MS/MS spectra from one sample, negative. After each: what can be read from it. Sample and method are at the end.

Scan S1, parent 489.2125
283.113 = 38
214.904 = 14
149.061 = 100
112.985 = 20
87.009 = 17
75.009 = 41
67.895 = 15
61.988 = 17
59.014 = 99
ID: Best ion formula, uncertain: C26H33O9-. This scan alone may not settle the call. (p = 0.83) The spectrum may be mixed. Retention 1.1 min. Collision energy 30.
Fragment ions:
  149.061 C9H9O2-
  87.009 C3H3O3-
  75.009 C2H3O3-
  59.014 C2H3O2-

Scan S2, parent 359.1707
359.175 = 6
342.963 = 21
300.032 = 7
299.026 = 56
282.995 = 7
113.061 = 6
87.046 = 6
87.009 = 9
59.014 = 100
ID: Composition C17H27O8-; not identified further. This scan alone may not settle the call. (p = 0.97) The spectrum may be mixed. Retention 1.1 min. Collision energy 30.
Fragment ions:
  359.175 precursor
  113.061 C6H9O2-
  87.046 C4H7O2-
  87.009 C3H3O3-
  59.014 C2H3O2-

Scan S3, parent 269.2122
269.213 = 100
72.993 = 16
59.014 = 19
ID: Composition C16H29O3-; not identified further. This scan alone may not settle the call. (p = 0.96) The spectrum may be mixed. Retention 1.1 min. Collision energy 30.
Fragment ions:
  269.213 precursor
  72.993 C2HO3-
  59.014 C2H3O2-

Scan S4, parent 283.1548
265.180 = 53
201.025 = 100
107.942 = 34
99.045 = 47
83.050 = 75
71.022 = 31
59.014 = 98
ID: Best ion formula, uncertain: C15H23O5-. (p = 0.54) The spectrum may be mixed. Retention 1.1 min. Collision energy 30.
Fragment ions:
  99.045 C5H7O2-
  83.050 C5H7O-
  59.014 C2H3O2-

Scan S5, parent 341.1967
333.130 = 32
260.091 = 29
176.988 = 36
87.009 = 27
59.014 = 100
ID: Best ion formula, uncertain: C18H29O6-. (p = 0.90) The spectrum may be mixed. Retention 1.1 min. Collision energy 30.
Fragment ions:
  87.009 C3H3O3-
  59.014 C2H3O2-

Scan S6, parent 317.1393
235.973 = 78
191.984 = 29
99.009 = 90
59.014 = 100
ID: Best ion formula, uncertain: C18H21O5-. This scan alone may not settle the call. (p = 0.83) The spectrum may be mixed. Retention 1.1 min. Collision energy 30.
Fragment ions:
  99.009 C4H3O3-
  59.014 C2H3O2-

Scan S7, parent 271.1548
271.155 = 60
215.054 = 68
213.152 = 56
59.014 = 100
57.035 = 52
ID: Best ion formula, uncertain: C14H23O5-. (p = 0.89) The spectrum may be mixed. Retention 1.1 min. Collision energy 30.
Fragment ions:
  271.155 precursor
  59.014 C2H3O2-
  57.035 C3H5O-

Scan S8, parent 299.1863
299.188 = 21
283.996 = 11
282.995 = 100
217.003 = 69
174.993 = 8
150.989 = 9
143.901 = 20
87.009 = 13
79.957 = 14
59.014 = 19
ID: Best ion formula, uncertain: C16H27O5-. Another ion of the same compound would help confirm this. The spectrum may be mixed. Retention 1.1 min. Collision energy 30.

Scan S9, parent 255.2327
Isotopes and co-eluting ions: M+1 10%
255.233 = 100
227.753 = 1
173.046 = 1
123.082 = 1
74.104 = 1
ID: Best ion formula, uncertain: C16H31O2-. This scan alone may not settle the call. Retention 1.1 min. Collision energy 30.

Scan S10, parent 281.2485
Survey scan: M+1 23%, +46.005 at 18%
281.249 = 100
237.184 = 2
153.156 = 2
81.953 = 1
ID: Composition C18H33O2-; not identified further. This scan alone may not settle the call. Retention 1.1 min. Collision energy 30.

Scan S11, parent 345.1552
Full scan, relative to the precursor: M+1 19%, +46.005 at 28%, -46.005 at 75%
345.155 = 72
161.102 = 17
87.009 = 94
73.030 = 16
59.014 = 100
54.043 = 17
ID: Best ion formula, uncertain: C16H25O8-. (p = 0.80). Retention 1.1 min. Collision energy 30.
Fragment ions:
  345.155 precursor
  87.009 C3H3O3-
  73.030 C3H5O2-
  59.014 C2H3O2-

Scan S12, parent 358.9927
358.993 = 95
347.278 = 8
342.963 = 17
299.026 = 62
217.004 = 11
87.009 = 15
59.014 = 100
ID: Tentative formulas, best first: C9H11O13S- (68% of fragment height); C13H12ClN2O4S2- (81% of fragment height). Top candidate: [M-H]- of C9H12O13S. Assuming C9H11O13S-: peaks explained: 299.026 C8H11O12-, 87.009 C3H3O3-, 59.014 C2H3O2-. The spectrum may be mixed. Retention 1.1 min. Collision energy 30.

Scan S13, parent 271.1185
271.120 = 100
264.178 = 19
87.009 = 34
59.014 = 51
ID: Best ion formula, uncertain: C13H19O6-. (p = 0.85) The spectrum may be mixed. Retention 1.1 min. Collision energy 30.
Fragment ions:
  271.120 precursor
  87.009 C3H3O3-
  59.014 C2H3O2-

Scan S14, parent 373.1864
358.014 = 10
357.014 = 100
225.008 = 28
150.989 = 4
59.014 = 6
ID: Best ion formula, uncertain: C18H29O8-. Another ion of the same compound would help confirm this. Much of the strong signal is not assigned to this ion. The spectrum may be mixed. Retention 1.1 min. Collision energy 30.

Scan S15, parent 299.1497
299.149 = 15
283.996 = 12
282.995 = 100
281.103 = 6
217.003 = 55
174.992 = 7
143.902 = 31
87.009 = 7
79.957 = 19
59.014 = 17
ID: Best ion formula, uncertain: C15H23O6-. Another ion of the same compound would help confirm this. The spectrum may be mixed. Retention 1.1 min. Collision energy 30.

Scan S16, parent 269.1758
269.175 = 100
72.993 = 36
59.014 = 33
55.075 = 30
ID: Best ion formula, uncertain: C15H25O4-. (p = 0.71) The spectrum may be mixed. Retention 1.1 min. Collision energy 30.
Fragment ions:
  269.175 precursor
  72.993 C2HO3-
  59.014 C2H3O2-

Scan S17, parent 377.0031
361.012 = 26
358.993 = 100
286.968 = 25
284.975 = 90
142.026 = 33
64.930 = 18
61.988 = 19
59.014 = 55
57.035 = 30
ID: Precursor loses H2O to 358.993. The spectrum may be mixed. Retention 1.1 min. Collision energy 30.

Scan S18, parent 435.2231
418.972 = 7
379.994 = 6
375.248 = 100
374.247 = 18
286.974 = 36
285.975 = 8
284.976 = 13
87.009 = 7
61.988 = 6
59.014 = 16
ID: Best ion formula, uncertain: C20H35O10-. Another ion of the same compound would help confirm this. Much of the strong signal is not assigned to this ion. The spectrum may be mixed. Retention 1.1 min. Collision energy 30.

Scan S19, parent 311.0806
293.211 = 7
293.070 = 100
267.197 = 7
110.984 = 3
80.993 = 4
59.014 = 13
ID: Precursor loses H2O to 293.070. The spectrum may be mixed. Retention 1.1 min. Collision energy 30.

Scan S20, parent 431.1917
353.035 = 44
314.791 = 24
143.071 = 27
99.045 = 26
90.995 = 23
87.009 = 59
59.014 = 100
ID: Composition C20H31O10-; not identified further. This scan alone may not settle the call. (p = 0.93) The spectrum may be mixed. Retention 1.1 min. Collision energy 30.
Fragment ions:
  143.071 C7H11O3-
  99.045 C5H7O2-
  87.009 C3H3O3-
  59.014 C2H3O2-

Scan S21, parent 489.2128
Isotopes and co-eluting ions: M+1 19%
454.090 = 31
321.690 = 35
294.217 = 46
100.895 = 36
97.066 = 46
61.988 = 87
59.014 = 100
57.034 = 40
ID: Best ion formula, uncertain: C26H33O9-. This scan alone may not settle the call. Retention 1.1 min. Collision energy 30.

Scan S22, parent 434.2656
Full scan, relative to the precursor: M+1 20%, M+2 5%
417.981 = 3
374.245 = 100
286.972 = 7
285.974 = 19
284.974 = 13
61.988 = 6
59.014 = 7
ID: Ion C23H36N3O5-, likely [M+CH3COO]- of C21H33N3O3; structure open. (p = 0.76). Retention 1.1 min. Collision energy 30.
Ranked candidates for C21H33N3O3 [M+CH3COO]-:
  CC(C)(C)C(=O)Nc1cc(NC(=O)C(C)(C)C)cc(NC(=O)C(C)(C)C)c1, p=0.49
  N-[3,5-bis(3-methylbutanoylamino)phenyl]-3-methylbutanamide, CC(C)CC(=O)Nc1cc(NC(=O)CC(C)C)cc(NC(=O)CC(C)C)c1, p=0.04
  something else, p=0.47
Fragment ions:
  374.245 C21H32N3O3- (C2H4O2 lost)
  59.014 C2H3O2-

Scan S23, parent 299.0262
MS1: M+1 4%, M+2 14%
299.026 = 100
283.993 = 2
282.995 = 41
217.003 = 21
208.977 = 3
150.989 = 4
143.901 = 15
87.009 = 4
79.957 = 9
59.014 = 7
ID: Not annotated. Retention 1.1 min. Collision energy 30.

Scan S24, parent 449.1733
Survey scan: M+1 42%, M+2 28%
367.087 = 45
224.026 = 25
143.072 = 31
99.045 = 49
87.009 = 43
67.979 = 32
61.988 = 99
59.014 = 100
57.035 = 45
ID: Best ion formula, uncertain: C24H30ClO6-. Another ion of the same compound would help confirm this. (p = 0.59). Retention 1.1 min. Collision energy 30.
Fragment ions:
  143.072 C7H11O3-
  99.045 C5H7O2-
  87.009 C3H3O3-
  59.014 C2H3O2-
  57.035 C3H5O-

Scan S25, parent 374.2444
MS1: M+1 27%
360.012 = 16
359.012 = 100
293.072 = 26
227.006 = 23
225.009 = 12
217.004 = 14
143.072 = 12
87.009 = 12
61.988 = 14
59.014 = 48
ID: Best ion formula, uncertain: C21H32N3O3-. Another ion of the same compound would help confirm this. Much of the strong signal is not assigned to this ion. Retention 1.1 min. Collision energy 30.

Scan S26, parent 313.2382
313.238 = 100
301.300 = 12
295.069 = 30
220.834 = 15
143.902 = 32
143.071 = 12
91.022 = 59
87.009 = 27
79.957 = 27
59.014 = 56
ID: Composition C18H33O4-; not identified further. This scan alone may not settle the call. The spectrum may be mixed. Retention 1.1 min. Collision energy 30.

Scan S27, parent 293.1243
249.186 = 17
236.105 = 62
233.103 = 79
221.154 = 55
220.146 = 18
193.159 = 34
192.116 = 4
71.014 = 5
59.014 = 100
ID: Best ion formula, uncertain: C12H21O8-. Another ion of the same compound would help confirm this. The spectrum may be mixed. Retention 1.2 min. Collision energy 30.

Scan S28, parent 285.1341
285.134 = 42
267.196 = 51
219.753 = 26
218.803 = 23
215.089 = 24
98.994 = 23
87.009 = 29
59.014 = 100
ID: Composition C14H21O6-; not identified further. This scan alone may not settle the call. The spectrum may be mixed. Retention 1.2 min. Collision energy 30.

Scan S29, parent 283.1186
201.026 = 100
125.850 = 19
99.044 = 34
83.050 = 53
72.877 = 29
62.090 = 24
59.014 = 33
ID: Best ion formula, uncertain: C14H19O6-. This scan alone may not settle the call. The spectrum may be mixed. Retention 1.2 min. Collision energy 30.

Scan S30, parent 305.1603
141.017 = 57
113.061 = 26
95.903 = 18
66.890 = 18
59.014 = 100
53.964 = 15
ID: Best ion formula, uncertain: C14H25O7-. This scan alone may not settle the call. (p = 0.83) The spectrum may be mixed. Retention 1.2 min. Collision energy 30.
Fragment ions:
  113.061 C6H9O2-
  59.014 C2H3O2-

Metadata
Sample origin: Caenorhabditis elegans
Acquired on: Thermo Orbitrap ID-X Tribrid
Medium: NGM plates with OP50, 51 mM NaCl
Material: whole worms (day 1 adults)
Method: negative mode lipidomics, C18
Genotype: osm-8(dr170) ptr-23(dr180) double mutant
Time: day 1 adult
This injection: sample source: C.Elegans tissue
Dataset: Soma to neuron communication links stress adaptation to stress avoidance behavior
